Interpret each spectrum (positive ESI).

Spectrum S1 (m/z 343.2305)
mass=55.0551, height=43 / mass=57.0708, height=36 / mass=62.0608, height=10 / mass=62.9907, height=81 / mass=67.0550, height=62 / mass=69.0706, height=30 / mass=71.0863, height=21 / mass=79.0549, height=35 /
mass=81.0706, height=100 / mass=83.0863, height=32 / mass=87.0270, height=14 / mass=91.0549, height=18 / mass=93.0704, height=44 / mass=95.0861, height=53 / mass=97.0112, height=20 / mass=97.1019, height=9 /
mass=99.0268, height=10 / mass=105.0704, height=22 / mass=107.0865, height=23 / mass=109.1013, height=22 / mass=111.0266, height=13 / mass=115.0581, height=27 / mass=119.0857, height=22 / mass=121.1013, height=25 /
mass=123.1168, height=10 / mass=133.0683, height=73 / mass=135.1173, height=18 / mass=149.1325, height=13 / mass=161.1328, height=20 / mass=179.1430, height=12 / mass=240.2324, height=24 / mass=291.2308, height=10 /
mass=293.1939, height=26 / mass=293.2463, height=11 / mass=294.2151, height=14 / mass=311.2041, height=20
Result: Tentative composition C19H35O3S+. Confidence 0.52. Collision energy 27.5.
Annotated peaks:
311.2041 = C18H31O2S+ loss of CH4O
293.1939 = C18H29OS+ loss of CH6O2
179.1430 = C12H19O+
161.1328 = C12H17+
149.1325 = C11H17+
135.1173 = C10H15+
133.0683 = C6H13OS+
123.1168 = C9H15+
121.1013 = C9H13+
119.0857 = C9H11+
115.0581 = C6H11S+
111.0266 = C6H7S+
109.1013 = C8H13+
107.0865 = C8H11+
105.0704 = C8H9+
99.0268 = C5H7S+
97.1019 = C7H13+
97.0112 = C5H5S+
95.0861 = C7H11+
93.0704 = C7H9+
91.0549 = C7H7+
87.0270 = C4H7S+
83.0863 = C6H11+
81.0706 = C6H9+
79.0549 = C6H7+
71.0863 = C5H11+
69.0706 = C5H9+
67.0550 = C5H7+
62.9907 = CH3OS+
57.0708 = C4H9+
55.0551 = C4H7+

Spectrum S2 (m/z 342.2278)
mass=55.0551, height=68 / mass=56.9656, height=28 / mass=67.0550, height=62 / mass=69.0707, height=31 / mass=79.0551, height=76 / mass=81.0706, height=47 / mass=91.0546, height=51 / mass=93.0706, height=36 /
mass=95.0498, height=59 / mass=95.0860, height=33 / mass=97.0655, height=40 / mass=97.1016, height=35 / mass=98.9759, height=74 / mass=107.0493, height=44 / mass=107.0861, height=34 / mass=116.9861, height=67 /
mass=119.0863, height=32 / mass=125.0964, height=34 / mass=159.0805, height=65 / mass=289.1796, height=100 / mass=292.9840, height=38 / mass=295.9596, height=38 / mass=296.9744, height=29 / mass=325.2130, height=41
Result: Tentative composition C18H32NO5+. Confidence 0.79. Collision energy 27.5.
Annotated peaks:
289.1796 = C18H25O3+ loss of 2 H2O + NH3
159.0805 = C11H11O+
125.0964 = C8H13O+
119.0863 = C9H11+
107.0861 = C8H11+
107.0493 = C7H7O+
97.1016 = C7H13+
97.0655 = C6H9O+
95.0860 = C7H11+
95.0498 = C6H7O+
93.0706 = C7H9+
91.0546 = C7H7+
81.0706 = C6H9+
79.0551 = C6H7+
69.0707 = C5H9+
67.0550 = C5H7+
55.0551 = C4H7+

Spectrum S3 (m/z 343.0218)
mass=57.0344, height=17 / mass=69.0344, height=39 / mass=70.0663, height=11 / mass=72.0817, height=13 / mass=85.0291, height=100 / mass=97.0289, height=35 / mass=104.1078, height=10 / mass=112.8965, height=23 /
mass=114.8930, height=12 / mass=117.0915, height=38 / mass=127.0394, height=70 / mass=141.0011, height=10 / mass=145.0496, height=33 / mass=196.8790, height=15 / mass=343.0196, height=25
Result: Small ions: 145.0496 C6H9O4+, 127.0394 C6H7O3+, 117.0915 C6H13O2+, 97.0289 C5H5O2+. Collision energy 27.5.

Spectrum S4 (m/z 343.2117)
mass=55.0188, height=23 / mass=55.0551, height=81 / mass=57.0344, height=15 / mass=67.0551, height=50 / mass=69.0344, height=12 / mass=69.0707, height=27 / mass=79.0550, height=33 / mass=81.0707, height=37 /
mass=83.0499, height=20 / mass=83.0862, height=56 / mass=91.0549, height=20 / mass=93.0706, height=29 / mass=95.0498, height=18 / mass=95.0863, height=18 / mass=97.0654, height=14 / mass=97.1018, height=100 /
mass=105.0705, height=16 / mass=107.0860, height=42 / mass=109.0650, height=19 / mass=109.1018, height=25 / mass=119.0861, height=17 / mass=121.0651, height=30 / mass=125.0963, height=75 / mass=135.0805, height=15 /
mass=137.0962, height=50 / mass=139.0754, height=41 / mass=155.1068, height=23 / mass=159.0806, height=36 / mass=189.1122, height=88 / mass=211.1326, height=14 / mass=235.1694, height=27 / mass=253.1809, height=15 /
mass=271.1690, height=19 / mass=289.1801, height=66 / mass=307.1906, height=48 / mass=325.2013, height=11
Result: Likely formula C18H30O6 ([M+H]+, ion C18H31O6+). Confidence 0.76. Collision energy 27.5.
Annotated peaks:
325.2013 = C18H29O5+ loss of H2O
307.1906 = C18H27O4+ loss of 2 H2O
289.1801 = C18H25O3+ loss of 3 H2O
271.1690 = C18H23O2+ loss of H8O4
253.1809 = C15H25O3+ loss of C3H6O3
235.1694 = C15H23O2+
211.1326 = C12H19O3+
189.1122 = C9H17O4+
159.0806 = C11H11O+
155.1068 = C9H15O2+
139.0754 = C8H11O2+
137.0962 = C9H13O+
135.0805 = C9H11O+
125.0963 = C8H13O+
121.0651 = C8H9O+
119.0861 = C9H11+
109.1018 = C8H13+
109.0650 = C7H9O+
107.0860 = C8H11+
105.0705 = C8H9+
97.1018 = C7H13+
97.0654 = C6H9O+
95.0863 = C7H11+
95.0498 = C6H7O+
93.0706 = C7H9+
91.0549 = C7H7+
83.0862 = C6H11+
83.0499 = C5H7O+
81.0707 = C6H9+
79.0550 = C6H7+
69.0707 = C5H9+
69.0344 = C4H5O+
67.0551 = C5H7+
57.0344 = C3H5O+
55.0551 = C4H7+
55.0188 = C3H3O+

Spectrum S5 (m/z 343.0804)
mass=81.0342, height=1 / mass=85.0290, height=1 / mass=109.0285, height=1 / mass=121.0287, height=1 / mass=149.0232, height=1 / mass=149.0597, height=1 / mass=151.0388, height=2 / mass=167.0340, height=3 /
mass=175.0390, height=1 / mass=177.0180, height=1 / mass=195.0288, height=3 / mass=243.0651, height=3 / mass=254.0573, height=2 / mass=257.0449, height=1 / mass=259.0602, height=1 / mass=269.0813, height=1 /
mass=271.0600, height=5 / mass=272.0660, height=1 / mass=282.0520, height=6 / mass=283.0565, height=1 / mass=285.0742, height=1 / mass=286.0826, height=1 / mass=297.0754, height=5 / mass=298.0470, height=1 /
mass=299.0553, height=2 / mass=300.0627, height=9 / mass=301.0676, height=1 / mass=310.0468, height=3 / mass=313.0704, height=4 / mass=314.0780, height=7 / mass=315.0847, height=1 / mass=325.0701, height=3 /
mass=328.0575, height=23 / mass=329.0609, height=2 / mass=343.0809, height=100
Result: Tentative composition C18H15O7+. Confidence 0.70. Collision energy 27.5.
Annotated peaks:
343.0809 = C18H15O7+ (precursor)
328.0575 = C17H12O7+•
314.0780 = C17H14O6+•
313.0704 = C17H13O6+ loss of CH2O
310.0468 = C17H10O6+•
300.0627 = C16H12O6+•
299.0553 = C16H11O6+ loss of C2H4O
297.0754 = C17H13O5+ loss of CH2O2
282.0520 = C16H10O5+•
271.0600 = C15H11O5+ loss of C3H4O2
243.0651 = C14H11O4+
195.0288 = C9H7O5+
177.0180 = C9H5O4+
175.0390 = C10H7O3+
167.0340 = C8H7O4+
151.0388 = C8H7O3+
149.0232 = C8H5O3+
121.0287 = C7H5O2+

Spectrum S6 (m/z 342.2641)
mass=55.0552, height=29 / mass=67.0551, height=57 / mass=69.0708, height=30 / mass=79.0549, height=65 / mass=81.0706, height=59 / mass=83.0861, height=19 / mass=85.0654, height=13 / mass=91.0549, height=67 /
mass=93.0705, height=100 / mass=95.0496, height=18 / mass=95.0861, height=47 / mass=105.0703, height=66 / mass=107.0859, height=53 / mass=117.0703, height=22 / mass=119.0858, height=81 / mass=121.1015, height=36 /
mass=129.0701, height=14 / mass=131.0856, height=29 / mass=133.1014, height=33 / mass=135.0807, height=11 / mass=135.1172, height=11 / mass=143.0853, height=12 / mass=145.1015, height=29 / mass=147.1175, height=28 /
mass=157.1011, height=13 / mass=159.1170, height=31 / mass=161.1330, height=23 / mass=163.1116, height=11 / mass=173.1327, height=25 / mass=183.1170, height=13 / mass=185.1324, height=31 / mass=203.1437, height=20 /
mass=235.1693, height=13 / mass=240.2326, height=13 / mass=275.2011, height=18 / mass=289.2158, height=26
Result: Likely formula C19H32O4 ([M+NH4]+, ion C19H36NO4+). Confidence 0.86. Collision energy 27.5.
Annotated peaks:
289.2158 = C19H29O2+ loss of 2 H2O + NH3
275.2011 = C18H27O2+ loss of CH9NO2
240.2326 = C15H30NO+
185.1324 = C14H17+
183.1170 = C14H15+
173.1327 = C13H17+
163.1116 = C11H15O+
161.1330 = C12H17+
159.1170 = C12H15+
157.1011 = C12H13+
147.1175 = C11H15+
145.1015 = C11H13+
143.0853 = C11H11+
135.1172 = C10H15+
135.0807 = C9H11O+
133.1014 = C10H13+
131.0856 = C10H11+
129.0701 = C10H9+
121.1015 = C9H13+
119.0858 = C9H11+
117.0703 = C9H9+
107.0859 = C8H11+
105.0703 = C8H9+
95.0861 = C7H11+
95.0496 = C6H7O+
93.0705 = C7H9+
91.0549 = C7H7+
85.0654 = C5H9O+
83.0861 = C6H11+
81.0706 = C6H9+
79.0549 = C6H7+
69.0708 = C5H9+
67.0551 = C5H7+
55.0552 = C4H7+

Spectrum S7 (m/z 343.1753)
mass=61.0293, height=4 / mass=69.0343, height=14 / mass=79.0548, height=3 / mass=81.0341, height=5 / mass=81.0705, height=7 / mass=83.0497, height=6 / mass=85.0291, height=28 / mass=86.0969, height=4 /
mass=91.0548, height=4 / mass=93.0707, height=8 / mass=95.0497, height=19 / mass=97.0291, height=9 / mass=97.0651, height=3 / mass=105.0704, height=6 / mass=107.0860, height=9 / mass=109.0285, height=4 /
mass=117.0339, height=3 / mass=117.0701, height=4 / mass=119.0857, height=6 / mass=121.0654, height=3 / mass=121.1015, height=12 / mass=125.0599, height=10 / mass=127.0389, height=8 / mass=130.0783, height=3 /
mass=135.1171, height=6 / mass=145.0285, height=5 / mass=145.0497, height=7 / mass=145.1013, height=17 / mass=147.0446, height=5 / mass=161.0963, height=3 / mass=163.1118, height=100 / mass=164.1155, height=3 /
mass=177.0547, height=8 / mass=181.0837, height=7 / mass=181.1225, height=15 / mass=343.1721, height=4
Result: Likely formula C17H26O7 ([M+H]+, ion C17H27O7+). Confidence 0.75. Collision energy 27.5.
Structure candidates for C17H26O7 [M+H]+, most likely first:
Jasmolone glucoside, CCC=CCC1=C(C)C(OC2OC(CO)C(O)C(O)C2O)CC1=O 0.13
something else 0.87
Annotated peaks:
343.1721 = C17H27O7+ (precursor)
181.1225 = C11H17O2+
177.0547 = C10H9O3+
163.1118 = C11H15O+
147.0446 = C9H7O2+
145.1013 = C11H13+
145.0497 = C6H9O4+
145.0285 = C9H5O2+
135.1171 = C10H15+
127.0389 = C6H7O3+
125.0599 = C7H9O2+
121.1015 = C9H13+
119.0857 = C9H11+
107.0860 = C8H11+
105.0704 = C8H9+
97.0291 = C5H5O2+
95.0497 = C6H7O+
93.0707 = C7H9+
91.0548 = C7H7+
85.0291 = C4H5O2+
83.0497 = C5H7O+
81.0705 = C6H9+
81.0341 = C5H5O+
69.0343 = C4H5O+
61.0293 = C2H5O2+

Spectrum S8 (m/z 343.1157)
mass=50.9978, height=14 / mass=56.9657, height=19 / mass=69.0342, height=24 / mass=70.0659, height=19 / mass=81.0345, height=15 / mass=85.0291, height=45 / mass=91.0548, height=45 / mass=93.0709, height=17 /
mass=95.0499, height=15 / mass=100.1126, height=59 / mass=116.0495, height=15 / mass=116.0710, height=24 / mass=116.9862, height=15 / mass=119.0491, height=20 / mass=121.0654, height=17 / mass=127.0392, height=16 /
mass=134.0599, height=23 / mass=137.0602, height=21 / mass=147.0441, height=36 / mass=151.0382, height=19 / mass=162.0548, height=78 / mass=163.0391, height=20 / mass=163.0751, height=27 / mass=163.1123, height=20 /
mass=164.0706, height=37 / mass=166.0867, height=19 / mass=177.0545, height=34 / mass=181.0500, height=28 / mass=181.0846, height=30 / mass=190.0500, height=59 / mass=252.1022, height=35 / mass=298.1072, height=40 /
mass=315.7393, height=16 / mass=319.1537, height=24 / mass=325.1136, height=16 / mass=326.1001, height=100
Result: Small ions: 166.0867 C9H12NO2+, 163.1123 C11H15O+, 137.0602 C8H9O2+, 134.0599 C8H8NO+, 127.0392 C6H7O3+, 121.0654 C8H9O+, 116.0710 C5H10NO2+, 116.0495 C8H6N+, 100.1126 C6H14N+, 91.0548 C7H7+. Collision energy 27.5.

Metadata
Study organism: Sagittaria trifolia
Mass spectrometer: Q Exactive
Project: Reference metabolome of Sagittaria trifolia, several tissues, redundant spectra removed
